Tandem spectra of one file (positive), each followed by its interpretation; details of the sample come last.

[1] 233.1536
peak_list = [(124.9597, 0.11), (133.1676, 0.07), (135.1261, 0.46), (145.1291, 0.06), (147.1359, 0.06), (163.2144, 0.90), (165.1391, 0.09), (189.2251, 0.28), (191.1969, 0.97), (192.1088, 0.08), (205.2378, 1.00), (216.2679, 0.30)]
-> Composition C15H21O2+; not identified further. A better scan would help confirm this. Some main peaks are unassigned, so the spectrum may be mixed. It comes off at 11.1 min.

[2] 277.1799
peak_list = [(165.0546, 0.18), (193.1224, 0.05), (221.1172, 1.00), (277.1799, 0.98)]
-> Ion C17H25O3+, likely [M+H]+ of C17H24O3; structure open. It comes off at 11.2 min.

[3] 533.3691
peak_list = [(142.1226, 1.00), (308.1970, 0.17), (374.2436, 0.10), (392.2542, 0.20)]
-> Ion C29H49N4O5+, likely [M+H]+ of C29H48N4O5; structure open. It comes off at 11.3 min.
Ranked candidates for C29H48N4O5 [M+H]+: CNCC1OCCCCC(C)Oc2ccc(NC(=O)NC3CCCCC3)cc2C(=O)N(C(C)CO)CC1C 10%; CC(C)NC(=O)Nc1ccc2c(c1)C(=O)N(C(C)CO)CC(C)C(CNCC1CC1)OCCCCC(C)O2 (in silico) 3%; other 87%

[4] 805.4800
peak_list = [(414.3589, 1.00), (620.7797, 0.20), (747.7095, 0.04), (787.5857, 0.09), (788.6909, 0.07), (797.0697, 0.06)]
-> Ion C42H66N6NaO8+, likely [2M+Na]+ of C21H33N3O4; structure open. Another ion of the same compound would help confirm this. It comes off at 11.3 min.

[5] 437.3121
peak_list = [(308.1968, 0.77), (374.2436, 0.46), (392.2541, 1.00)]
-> Ion formula probably C23H41N4O4+. It comes off at 11.3 min.

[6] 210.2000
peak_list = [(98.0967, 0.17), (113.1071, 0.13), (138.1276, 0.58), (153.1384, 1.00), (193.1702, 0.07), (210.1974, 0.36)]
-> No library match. Formula: undetermined. It comes off at 11.3 min.

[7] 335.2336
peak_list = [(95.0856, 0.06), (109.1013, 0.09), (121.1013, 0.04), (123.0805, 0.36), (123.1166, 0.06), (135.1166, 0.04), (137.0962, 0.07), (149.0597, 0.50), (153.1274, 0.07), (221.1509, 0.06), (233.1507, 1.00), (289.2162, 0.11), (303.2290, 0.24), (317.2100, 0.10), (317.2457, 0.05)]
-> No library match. Formula: undetermined. Low-mass fragments fit 123.1166 C9H15+, 109.1013 C8H13+, 95.0856 C7H11+. It comes off at 11.4 min.

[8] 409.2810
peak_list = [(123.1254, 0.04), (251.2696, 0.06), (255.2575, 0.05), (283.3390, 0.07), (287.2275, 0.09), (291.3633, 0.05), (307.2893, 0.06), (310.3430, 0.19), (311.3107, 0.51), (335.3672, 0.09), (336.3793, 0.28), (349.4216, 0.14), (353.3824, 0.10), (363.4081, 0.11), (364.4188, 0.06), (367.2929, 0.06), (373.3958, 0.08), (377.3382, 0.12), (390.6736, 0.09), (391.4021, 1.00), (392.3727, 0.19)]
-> Ion formula probably C21H37N4O4+. Another ion of the same compound would help confirm this. Some main peaks are unassigned, so the spectrum may be mixed. It comes off at 11.4 min.

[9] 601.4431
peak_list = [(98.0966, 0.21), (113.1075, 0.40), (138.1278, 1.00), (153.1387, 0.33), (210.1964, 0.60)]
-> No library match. Formula: undetermined. Low-mass fragments fit 153.1387 C9H17N2+, 138.1278 C9H16N+, 113.1075 C6H13N2+, 98.0966 C6H12N+. It comes off at 11.4 min.

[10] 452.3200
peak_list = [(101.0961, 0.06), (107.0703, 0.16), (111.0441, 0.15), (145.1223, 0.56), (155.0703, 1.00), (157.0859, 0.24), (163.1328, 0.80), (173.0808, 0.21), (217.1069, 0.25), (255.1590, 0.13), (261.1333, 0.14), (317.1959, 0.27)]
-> [M+NH4]+ of C22H42O8, probably Bis[2-(2-butoxyethoxy)ethyl] hexandioate, CCCCOCCOCCOC(=O)CCCCC(=O)OCCOCCOCCCC. It comes off at 11.5 min.
Ranked candidates for C22H42O8 [M+NH4]+: Bis[2-(2-butoxyethoxy)ethyl] hexandioate, CCCCOCCOCCOC(=O)CCCCC(=O)OCCOCCOCCCC 72%; bis[2-[2-(2-methylpropoxy)ethoxy]ethyl] hexanedioate, CC(C)COCCOCCOC(=O)CCCCC(=O)OCCOCCOCC(C)C 7%; bis[2-(2-butoxyethoxy)ethyl] 3-methylpentanedioate, CCCCOCCOCCOC(=O)CC(C)CC(=O)OCCOCCOCCCC 3%; other 18%

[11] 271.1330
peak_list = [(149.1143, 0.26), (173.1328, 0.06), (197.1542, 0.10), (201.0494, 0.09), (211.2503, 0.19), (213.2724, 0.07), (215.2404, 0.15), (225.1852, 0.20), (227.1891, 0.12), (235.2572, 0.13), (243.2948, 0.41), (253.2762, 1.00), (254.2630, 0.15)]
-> Composition C17H19O3+; not identified further. A better scan would help confirm this. Some main peaks are unassigned, so the spectrum may be mixed. It comes off at 11.5 min.

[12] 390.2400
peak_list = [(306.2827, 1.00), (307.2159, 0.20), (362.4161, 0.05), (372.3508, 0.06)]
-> Ion formula probably C21H32N3O4+. A better scan would help confirm this. Some main peaks are unassigned, so the spectrum may be mixed. It comes off at 11.5 min.

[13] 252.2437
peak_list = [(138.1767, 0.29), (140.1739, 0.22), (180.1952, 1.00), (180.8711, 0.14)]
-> Composition C15H30N3+; not identified further. A better scan would help confirm this. Some main peaks are unassigned, so the spectrum may be mixed. It comes off at 11.6 min.

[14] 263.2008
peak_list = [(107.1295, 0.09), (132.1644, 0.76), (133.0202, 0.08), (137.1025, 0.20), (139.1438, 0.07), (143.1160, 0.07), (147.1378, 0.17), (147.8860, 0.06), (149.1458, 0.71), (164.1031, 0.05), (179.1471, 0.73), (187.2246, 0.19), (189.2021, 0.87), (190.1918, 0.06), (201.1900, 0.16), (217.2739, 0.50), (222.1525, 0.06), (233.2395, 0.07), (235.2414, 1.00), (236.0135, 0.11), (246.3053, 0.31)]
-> Ion formula probably C17H27O2+. A better scan would help confirm this. Some main peaks are unassigned, so the spectrum may be mixed. It comes off at 11.6 min.

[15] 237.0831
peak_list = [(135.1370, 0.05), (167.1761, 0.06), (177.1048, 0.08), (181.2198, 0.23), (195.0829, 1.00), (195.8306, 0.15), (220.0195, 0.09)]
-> Likely calcium adduct ion: CaC8H21O3S+. A better scan would help confirm this. It comes off at 11.6 min.

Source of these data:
Organism: Homo sapiens
Instrument: LTQ Orbitrap Velos
This injection: time: 12 h; treatment: mock infection; method: lipidomics LC-MS/MS positive mode, HSS T3 column, LTQ Orbitrap Velos; material: primary human airway epithelial cells
Study: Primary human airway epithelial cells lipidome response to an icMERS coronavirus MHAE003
